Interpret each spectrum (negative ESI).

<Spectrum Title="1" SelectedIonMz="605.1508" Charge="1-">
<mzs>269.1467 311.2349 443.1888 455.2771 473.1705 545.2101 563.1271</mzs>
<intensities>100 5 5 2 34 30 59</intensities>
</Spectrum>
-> Tentative composition C28H29O15-. This scan alone may not settle the call. Some main peaks are unassigned, so the spectrum may be mixed. Observed at 3458 s. Collision energy 35.

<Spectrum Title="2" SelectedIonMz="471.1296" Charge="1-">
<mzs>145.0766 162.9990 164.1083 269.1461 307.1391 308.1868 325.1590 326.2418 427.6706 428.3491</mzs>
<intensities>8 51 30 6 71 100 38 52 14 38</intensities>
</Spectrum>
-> Formula: undetermined. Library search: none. Observed at 3502 s. Collision energy 35.

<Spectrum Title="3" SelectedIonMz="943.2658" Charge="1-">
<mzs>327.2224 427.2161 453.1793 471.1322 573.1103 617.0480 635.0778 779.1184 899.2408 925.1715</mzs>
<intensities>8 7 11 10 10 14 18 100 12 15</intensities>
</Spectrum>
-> Tentative composition C48H47O20-. This scan alone may not settle the call. Some main peaks are unassigned, so the spectrum may be mixed. Observed at 3505 s. Collision energy 35.

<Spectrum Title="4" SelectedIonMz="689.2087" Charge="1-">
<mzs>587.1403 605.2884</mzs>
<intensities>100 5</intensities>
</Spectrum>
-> Tentative composition C33H37O16-. This scan alone may not settle the call. Estimated probability 0.83. Observed at 3515 s. Collision energy 35.

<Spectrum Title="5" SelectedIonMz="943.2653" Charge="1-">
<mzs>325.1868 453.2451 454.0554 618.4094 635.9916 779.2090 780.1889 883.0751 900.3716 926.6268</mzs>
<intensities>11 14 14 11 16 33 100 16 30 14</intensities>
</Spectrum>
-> Tentative composition C48H47O20-. This scan alone may not settle the call. Estimated probability 0.77. Observed at 3516 s. Collision energy 35.

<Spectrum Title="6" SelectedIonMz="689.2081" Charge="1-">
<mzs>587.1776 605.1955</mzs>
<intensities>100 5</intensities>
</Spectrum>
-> Tentative composition C33H37O16-. This scan alone may not settle the call. Estimated probability 0.83. Observed at 3517 s. Collision energy 35.

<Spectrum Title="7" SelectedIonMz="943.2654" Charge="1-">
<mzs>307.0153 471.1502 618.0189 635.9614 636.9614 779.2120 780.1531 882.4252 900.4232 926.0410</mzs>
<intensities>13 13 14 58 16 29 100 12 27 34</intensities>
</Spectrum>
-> Tentative composition C48H47O20-. This scan alone may not settle the call. Observed at 3518 s. Collision energy 35.

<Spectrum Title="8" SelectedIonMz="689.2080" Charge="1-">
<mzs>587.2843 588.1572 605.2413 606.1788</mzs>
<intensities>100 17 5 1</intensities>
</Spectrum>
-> Tentative composition C33H37O16-. This scan alone may not settle the call. Some main peaks are unassigned, so the spectrum may be mixed. Observed at 3519 s. Collision energy 35.

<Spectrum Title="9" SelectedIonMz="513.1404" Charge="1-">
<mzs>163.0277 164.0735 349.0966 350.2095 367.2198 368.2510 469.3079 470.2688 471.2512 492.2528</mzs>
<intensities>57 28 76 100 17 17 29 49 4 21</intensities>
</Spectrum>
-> The ion is C26H25O11-. This scan alone may not settle the call. Some main peaks are unassigned, so the spectrum may be mixed. Observed at 3530 s. Collision energy 35.

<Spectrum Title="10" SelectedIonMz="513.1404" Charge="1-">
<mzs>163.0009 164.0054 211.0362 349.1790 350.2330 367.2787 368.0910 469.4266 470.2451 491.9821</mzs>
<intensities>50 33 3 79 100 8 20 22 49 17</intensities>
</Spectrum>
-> The ion is C26H25O11-. This scan alone may not settle the call. Some main peaks are unassigned, so the spectrum may be mixed. Observed at 3532 s. Collision energy 35.

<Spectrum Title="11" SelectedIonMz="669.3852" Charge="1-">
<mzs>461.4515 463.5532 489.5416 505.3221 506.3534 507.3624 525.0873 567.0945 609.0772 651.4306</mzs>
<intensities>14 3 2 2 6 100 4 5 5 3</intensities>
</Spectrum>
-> Tentative composition C35H57O12-. This scan alone may not settle the call. Some main peaks are unassigned, so the spectrum may be mixed. Observed at 3551 s. Collision energy 35.

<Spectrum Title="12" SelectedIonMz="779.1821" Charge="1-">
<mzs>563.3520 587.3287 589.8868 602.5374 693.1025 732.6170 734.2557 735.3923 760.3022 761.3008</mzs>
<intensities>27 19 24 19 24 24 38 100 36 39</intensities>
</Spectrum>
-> Tentative composition C38H35O18-. Some main peaks are unassigned, so the spectrum may be mixed. Observed at 3559 s. Collision energy 35.

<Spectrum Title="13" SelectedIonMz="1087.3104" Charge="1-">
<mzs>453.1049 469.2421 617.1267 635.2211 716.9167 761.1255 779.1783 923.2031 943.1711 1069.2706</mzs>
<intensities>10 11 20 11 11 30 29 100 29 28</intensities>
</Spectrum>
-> Tentative composition C54H55O24-. This scan alone may not settle the call. Observed at 3562 s. Collision energy 35.

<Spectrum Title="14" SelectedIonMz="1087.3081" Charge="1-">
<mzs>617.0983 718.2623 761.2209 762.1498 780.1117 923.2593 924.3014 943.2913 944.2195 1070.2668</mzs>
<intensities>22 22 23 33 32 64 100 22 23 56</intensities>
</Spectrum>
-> Main product ions: 761.2209 C43H37O13-, 617.0983 C24H25O19-. Tentative composition C54H55O24-. Estimated probability 0.78. Observed at 3567 s. Collision energy 35.

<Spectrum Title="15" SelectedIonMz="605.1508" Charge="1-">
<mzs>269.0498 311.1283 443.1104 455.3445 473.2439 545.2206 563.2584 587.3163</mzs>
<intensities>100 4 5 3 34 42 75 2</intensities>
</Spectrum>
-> Tentative composition C28H29O15-. This spectrum alone may not be enough to confirm it. Some main peaks are unassigned, so the spectrum may be mixed. Observed at 3598 s. Collision energy 35.

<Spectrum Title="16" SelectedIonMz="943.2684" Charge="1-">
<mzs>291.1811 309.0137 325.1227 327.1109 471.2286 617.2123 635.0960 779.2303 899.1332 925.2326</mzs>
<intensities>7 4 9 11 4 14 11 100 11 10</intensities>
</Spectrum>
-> Tentative composition C48H47O20-. This scan alone may not settle the call. Observed at 3618 s. Collision energy 35.

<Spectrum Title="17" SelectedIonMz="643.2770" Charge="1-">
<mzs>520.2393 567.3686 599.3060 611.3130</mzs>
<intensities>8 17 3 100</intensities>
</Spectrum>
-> Tentative composition C35H39N4O8-. This scan alone may not settle the call. Some main peaks are unassigned, so the spectrum may be mixed. Observed at 3634 s. Collision energy 35.

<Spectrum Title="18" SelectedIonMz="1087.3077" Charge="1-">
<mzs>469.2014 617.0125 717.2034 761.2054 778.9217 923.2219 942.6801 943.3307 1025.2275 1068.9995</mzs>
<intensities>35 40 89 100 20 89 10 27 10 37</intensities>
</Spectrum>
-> Peaks explained: 761.2054 C39H37O16-, 717.2034 C34H37O17-, 617.0125 C18H17O24-, 469.2014 C30H29O5-. Tentative composition C54H55O24-. Estimated probability 0.62. Observed at 3634 s. Collision energy 35.

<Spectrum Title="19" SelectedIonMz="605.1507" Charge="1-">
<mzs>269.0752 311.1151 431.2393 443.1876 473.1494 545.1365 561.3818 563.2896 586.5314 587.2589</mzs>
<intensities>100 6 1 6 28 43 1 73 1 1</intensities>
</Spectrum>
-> Tentative composition C28H29O15-. This scan alone may not settle the call. Some main peaks are unassigned, so the spectrum may be mixed. Observed at 3637 s. Collision energy 35.

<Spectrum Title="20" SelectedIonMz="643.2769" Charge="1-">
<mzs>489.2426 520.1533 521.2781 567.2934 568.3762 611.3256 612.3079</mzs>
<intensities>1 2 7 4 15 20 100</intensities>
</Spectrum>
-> Tentative composition C35H39N4O8-. This scan alone may not settle the call. Some main peaks are unassigned, so the spectrum may be mixed. Observed at 3637 s. Collision energy 35.

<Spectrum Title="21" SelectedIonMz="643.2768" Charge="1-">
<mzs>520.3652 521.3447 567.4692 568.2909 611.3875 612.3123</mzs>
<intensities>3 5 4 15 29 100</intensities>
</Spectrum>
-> Tentative composition C35H39N4O8-. This scan alone may not settle the call. Some main peaks are unassigned, so the spectrum may be mixed. Observed at 3639 s. Collision energy 35.

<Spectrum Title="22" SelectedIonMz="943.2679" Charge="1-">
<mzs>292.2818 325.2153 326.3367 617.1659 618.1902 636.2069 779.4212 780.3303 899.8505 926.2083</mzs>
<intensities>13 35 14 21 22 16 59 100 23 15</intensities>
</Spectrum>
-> Tentative composition C48H47O20-. This scan alone may not settle the call. Some main peaks are unassigned, so the spectrum may be mixed. Observed at 3642 s. Collision energy 35.

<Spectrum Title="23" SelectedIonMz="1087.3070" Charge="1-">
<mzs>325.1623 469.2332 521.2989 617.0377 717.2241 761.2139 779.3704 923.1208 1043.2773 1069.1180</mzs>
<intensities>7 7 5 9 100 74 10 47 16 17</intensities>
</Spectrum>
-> Tentative composition C54H55O24-. This scan alone may not settle the call. Estimated probability 0.79. Observed at 3668 s. Collision energy 35.

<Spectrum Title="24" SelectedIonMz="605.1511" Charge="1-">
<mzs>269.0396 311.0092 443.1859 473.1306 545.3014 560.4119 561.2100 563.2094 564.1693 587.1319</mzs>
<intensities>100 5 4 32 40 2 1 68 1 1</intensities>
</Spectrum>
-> Ion C28H29O15-, likely [M-H]- of C28H30O15; structure open. This scan alone may not settle the call. Estimated probability 0.89. Observed at 3670 s. Collision energy 35.
Possible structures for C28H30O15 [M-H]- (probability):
- 6''-Acetylapiin, CC(=O)OCC1OC(Oc2cc(O)c3c(=O)cc(-c4ccc(O)cc4)oc3c2)C(OC2OCC(O)(CO)C2O)C(O)C1O (0.13)
- CC(=O)OC1C(Oc2cc(O)c3c(=O)cc(-c4ccc(O)cc4)oc3c2)OC(COC2OCC(O)(CO)C2O)C(O)C1O (0.04)
- none of these (0.83)

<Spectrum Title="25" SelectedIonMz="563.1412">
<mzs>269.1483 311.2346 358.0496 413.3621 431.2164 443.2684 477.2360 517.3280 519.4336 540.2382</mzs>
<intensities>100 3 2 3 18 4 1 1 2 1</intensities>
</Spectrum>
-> Tentative composition C26H27O14-. This scan alone may not settle the call. Some main peaks are unassigned, so the spectrum may be mixed. Observed at 3675 s. Collision energy 35.

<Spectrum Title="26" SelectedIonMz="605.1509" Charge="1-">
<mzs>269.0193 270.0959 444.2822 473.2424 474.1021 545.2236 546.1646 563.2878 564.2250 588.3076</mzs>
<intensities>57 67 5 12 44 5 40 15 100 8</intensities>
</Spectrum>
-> Tentative composition C28H29O15-. Some main peaks are unassigned, so the spectrum may be mixed. Observed at 3676 s. Collision energy 35.

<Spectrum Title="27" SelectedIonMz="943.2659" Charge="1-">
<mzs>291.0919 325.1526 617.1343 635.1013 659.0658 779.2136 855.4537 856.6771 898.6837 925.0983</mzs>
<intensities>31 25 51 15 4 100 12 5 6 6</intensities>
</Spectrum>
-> Tentative composition C48H47O20-. Estimated probability 0.54. Observed at 3687 s. Collision energy 35.

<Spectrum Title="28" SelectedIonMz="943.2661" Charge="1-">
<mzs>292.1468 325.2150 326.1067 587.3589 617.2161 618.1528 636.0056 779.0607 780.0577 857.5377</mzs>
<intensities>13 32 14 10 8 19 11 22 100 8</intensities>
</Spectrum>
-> Tentative composition C48H47O20-. This scan alone may not settle the call. Some main peaks are unassigned, so the spectrum may be mixed. Observed at 3689 s. Collision energy 35.

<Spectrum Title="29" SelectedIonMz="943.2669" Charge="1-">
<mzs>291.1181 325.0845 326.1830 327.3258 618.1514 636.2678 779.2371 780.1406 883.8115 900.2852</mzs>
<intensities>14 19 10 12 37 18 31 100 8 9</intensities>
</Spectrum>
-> Tentative composition C48H47O20-. This scan alone may not settle the call. Observed at 3692 s. Collision energy 35.

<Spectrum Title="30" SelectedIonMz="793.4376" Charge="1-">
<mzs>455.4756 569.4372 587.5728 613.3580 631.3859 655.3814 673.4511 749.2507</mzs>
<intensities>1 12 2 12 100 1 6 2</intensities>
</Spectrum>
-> Mass differences fit C6H10O5 to 631.3859. Assigned ions: 631.3859 C36H55O9-, 613.3580 C32H53O11-, 569.4372 C40H57O2-. Tentative composition C42H65O14-. Estimated probability 0.85. Observed at 3701 s. Collision energy 35.

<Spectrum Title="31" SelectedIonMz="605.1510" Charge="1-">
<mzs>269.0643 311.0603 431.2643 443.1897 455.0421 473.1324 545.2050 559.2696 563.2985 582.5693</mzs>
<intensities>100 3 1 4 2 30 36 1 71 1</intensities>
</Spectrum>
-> Tentative composition C28H29O15-. This scan alone may not settle the call. Observed at 3704 s. Collision energy 35.

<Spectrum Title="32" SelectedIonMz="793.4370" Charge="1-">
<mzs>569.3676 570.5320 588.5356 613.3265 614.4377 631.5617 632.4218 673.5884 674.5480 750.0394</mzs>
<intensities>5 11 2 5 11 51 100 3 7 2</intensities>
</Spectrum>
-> The ion is C42H65O14-. This scan alone may not settle the call. Some main peaks are unassigned, so the spectrum may be mixed. Observed at 3704 s. Collision energy 35.

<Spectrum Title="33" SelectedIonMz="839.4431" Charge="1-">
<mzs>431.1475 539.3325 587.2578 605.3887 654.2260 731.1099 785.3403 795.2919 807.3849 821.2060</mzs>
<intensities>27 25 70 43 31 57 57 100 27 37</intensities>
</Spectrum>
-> Tentative composition C43H67O16-. This scan alone may not settle the call. Some main peaks are unassigned, so the spectrum may be mixed. Observed at 3705 s. Collision energy 35.

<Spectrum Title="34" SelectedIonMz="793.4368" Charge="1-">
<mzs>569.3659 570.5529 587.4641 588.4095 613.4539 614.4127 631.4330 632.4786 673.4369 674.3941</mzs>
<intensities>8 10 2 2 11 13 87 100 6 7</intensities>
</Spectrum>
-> The ion is C42H65O14-. This scan alone may not settle the call. Some main peaks are unassigned, so the spectrum may be mixed. Observed at 3706 s. Collision energy 35.

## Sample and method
Listed for the study as a whole: Petroselinum crispum, blank sample
Acquired on: LTQ-FT (Thermo Fisher Scientific)
Sample metadata: organism: Petroselinum crispum; cultivar: Paramount; treatment: greenhouse grown, 34S labeled
Data set: LC-MS analysis of parsley
Accession: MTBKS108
